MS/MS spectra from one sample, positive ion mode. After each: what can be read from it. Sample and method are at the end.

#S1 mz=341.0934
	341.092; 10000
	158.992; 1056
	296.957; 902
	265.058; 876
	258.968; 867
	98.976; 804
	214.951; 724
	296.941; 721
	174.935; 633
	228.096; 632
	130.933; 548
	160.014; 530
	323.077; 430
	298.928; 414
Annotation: Unknown. Retention 0.1 min.

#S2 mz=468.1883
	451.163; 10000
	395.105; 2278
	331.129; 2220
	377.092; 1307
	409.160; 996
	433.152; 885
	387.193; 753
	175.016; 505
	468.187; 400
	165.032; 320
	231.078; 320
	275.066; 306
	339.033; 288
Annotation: Mass differences fit NH3 to 451.163. Retention 0.5 min.

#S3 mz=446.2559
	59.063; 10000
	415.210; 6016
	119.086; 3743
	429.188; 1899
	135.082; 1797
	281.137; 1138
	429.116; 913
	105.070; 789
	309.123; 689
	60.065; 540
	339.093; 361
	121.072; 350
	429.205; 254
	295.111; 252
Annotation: Fragments with one fitting formula: 119.086 C9H11+, 105.070 C8H9+. Retention 0.6 min.

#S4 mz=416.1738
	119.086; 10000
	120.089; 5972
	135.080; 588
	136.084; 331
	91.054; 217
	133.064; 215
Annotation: Fragments with one fitting formula: 119.086 C9H11+. Retention 0.6 min.

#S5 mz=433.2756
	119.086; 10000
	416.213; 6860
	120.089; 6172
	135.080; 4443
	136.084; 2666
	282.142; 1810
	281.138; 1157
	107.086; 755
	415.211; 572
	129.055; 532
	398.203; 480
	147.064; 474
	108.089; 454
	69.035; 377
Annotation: Fragments with one fitting formula: 119.086 C9H11+, 107.086 C8H11+. Retention 0.6 min.

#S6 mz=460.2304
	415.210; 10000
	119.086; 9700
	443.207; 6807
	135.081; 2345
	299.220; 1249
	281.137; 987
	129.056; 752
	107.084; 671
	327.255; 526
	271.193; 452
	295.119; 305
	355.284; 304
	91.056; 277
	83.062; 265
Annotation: Mass differences fit CH3NO to 415.210. Fragments with one fitting formula: 135.081 C9H11O+, 119.086 C9H11+. Retention 0.8 min.

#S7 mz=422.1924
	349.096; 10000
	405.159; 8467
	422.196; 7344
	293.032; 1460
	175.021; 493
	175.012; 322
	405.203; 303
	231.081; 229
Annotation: Composition C23H29NNaO5+; not identified further. This ion alone may not settle the call. Much of the strong signal is not assigned to this ion. Retention 1.0 min.

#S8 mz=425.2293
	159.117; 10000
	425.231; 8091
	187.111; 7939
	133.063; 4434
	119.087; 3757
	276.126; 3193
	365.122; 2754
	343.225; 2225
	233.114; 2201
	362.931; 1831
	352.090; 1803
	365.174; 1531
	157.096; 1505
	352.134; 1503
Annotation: Tentative composition C26H33O5+. A better scan would help confirm this. Retention 1.1 min.
Peak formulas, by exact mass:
  425.231 C26H33O5+ (precursor)
  365.174 C23H25O4+ loss of C3H8O
  343.225 C22H31O3+ loss of C4H2O2
  187.111 C13H15O+
  159.117 C12H15+
  119.087 C9H11+

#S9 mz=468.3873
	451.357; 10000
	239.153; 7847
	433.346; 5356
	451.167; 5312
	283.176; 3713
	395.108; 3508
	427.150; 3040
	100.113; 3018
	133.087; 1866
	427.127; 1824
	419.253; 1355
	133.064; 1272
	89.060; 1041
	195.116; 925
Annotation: Fragments with one fitting formula: 133.087 C6H13O3+, 100.113 C6H14N+, 89.060 C4H9O2+. Often a marker: 133.087 (polyethylene glycol unit); isomers are possible. Retention 1.1 min.

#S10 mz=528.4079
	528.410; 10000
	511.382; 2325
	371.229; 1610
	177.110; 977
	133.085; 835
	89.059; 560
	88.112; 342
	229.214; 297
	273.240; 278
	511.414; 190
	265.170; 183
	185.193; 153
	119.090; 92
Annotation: [M+NH4]+ of C26H54O9; a weak lead is CCCCCCCCCCOCCOCCOCCOCCOCCOCCOCCOCCO or something close to it. Retention 1.1 min.
Candidates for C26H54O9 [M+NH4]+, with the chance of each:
  CCCCCCCCCCOCCOCCOCCOCCOCCOCCOCCOCCO (0.56)
  CC(C)CCCCCCCOCCOCCOCCOCCOCCOCCOCCOCCO (0.04)
  CCCCCC(CCC)COCCOCCOCCOCCOCCOCCOCCOCCO (0.04)
  other (0.36)
Peak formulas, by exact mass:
  528.410 C26H58NO9+ (precursor)
  511.382 C26H55O9+ loss of NH3
  371.229 C16H35O9+ loss of C10H23N
  133.085 C6H13O3+
  89.059 C4H9O2+

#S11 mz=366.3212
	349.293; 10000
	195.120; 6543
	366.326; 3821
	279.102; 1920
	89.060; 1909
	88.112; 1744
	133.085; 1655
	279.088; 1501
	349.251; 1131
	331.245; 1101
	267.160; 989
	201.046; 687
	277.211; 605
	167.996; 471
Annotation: Fragments with one fitting formula: 89.060 C4H9O2+, 88.112 C5H14N+. Often a marker: 89.060 (polyethylene glycol unit); isomers are possible. Retention 1.5 min.

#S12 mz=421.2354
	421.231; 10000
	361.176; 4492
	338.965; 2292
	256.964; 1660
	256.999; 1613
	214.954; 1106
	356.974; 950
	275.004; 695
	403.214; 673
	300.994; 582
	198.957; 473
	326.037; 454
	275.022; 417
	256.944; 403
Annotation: Tentative composition C18H39NaO7P+. This ion alone may not settle the call. Retention 1.5 min.

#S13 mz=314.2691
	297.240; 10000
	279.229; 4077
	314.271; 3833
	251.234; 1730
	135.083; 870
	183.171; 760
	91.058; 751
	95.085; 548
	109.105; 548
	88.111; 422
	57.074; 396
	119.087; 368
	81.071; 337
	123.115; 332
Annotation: Composition C18H36NO3+; not identified further. A better scan would help confirm this. Retention 1.6 min.

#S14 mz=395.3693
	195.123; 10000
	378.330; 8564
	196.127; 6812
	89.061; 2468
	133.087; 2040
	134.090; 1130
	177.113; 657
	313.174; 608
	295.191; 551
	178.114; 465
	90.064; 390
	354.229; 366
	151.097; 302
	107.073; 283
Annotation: Fragments with one fitting formula: 133.087 C6H13O3+, 89.061 C4H9O2+. Often a marker: 133.087 (polyethylene glycol unit), 89.061 (polyethylene glycol unit); isomers are possible. Retention 2.2 min.

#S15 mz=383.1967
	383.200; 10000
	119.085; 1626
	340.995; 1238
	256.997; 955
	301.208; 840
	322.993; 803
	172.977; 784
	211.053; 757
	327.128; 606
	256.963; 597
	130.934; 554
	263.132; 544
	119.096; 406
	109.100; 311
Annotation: Fragments with one fitting formula: 119.085 C9H11+. Retention 2.4 min.

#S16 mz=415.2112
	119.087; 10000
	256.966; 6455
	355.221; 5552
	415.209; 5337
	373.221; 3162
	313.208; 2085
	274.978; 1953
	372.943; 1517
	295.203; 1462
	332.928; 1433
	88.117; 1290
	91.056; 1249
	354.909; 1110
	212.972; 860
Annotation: Tentative composition C24H31O6+. Retention 2.5 min.

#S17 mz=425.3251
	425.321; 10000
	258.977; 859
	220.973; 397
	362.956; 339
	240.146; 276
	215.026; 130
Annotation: Tentative composition C23H46NaO5+. This ion alone may not settle the call. Retention 3.5 min.

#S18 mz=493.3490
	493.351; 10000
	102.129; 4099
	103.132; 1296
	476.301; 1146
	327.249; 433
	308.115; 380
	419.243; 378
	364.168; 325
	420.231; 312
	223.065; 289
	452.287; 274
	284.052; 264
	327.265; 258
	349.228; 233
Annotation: Tentative composition C27H50NaO6+. A better scan would help confirm this. Retention 4.5 min.

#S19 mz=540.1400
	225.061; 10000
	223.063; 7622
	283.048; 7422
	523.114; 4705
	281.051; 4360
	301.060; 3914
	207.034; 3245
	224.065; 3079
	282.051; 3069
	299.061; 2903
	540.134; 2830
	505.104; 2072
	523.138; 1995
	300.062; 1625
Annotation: Mass differences fit NH3 to 523.114, H2O + NH3 to 505.104. Retention 4.5 min.

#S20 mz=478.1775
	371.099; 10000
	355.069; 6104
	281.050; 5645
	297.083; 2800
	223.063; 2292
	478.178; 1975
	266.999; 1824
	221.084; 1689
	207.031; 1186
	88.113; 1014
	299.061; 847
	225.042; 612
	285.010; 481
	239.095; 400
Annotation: Fragments with one fitting formula: 88.113 C5H14N+. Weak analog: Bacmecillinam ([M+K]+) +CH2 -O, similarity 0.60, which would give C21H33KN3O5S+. Retention 4.5 min.

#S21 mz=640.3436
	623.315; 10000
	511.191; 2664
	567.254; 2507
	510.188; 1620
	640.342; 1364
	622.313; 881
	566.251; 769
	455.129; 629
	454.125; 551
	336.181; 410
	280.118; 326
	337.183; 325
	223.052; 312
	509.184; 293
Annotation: Mass differences fit NH3 to 623.315. Ranked ion formulas (unconfirmed): C31H50N3O11+ (90% of fragment height). Retention 4.8 min.

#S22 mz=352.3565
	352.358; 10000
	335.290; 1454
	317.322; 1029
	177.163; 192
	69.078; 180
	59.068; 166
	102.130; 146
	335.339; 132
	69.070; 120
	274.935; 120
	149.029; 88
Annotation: Mass differences fit H2O + NH3 to 317.322. Fragments with one fitting formula: 69.070 C5H9+. Retention 5.0 min.

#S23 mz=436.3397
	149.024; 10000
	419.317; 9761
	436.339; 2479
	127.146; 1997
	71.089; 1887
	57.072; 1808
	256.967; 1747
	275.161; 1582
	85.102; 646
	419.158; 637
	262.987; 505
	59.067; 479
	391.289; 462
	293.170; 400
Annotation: Tentative composition C26H46NO4+. This ion alone may not settle the call. Retention 5.0 min.
Peak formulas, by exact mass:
  436.339 C26H46NO4+ (precursor)
  419.317 C26H43O4+ loss of NH3
  149.024 C8H5O3+
  85.102 C6H13+

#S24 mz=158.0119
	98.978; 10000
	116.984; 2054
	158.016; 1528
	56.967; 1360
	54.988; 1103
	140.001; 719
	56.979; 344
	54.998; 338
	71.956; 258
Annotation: Reads as inorganic or metal-containing ion. Retention 5.2 min.

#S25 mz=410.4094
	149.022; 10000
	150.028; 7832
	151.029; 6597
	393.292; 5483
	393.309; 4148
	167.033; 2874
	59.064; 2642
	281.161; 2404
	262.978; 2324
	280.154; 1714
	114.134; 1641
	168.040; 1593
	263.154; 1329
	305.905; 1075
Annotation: Fragments with one fitting formula: 168.040 C6H6N3O3+. Retention 5.2 min.

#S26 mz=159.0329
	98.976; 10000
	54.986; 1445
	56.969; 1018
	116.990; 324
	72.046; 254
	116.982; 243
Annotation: Reads as inorganic or metal-containing ion. Retention 5.2 min.

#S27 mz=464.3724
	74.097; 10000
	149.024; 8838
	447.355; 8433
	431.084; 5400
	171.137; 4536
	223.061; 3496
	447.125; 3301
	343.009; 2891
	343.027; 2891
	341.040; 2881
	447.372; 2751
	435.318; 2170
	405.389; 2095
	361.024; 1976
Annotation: Fragments with one fitting formula: 74.097 C4H12N+. Retention 6.0 min.

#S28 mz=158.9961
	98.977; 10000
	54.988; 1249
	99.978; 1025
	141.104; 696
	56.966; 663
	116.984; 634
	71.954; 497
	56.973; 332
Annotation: Reads as inorganic or metal-containing ion. Retention 6.1 min.

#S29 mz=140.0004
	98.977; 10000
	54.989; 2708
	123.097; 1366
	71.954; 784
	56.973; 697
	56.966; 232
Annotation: Reads as inorganic or metal-containing ion. Retention 6.4 min.

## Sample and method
Sample metadata: run type: pooled QC; method: positive mode
Project: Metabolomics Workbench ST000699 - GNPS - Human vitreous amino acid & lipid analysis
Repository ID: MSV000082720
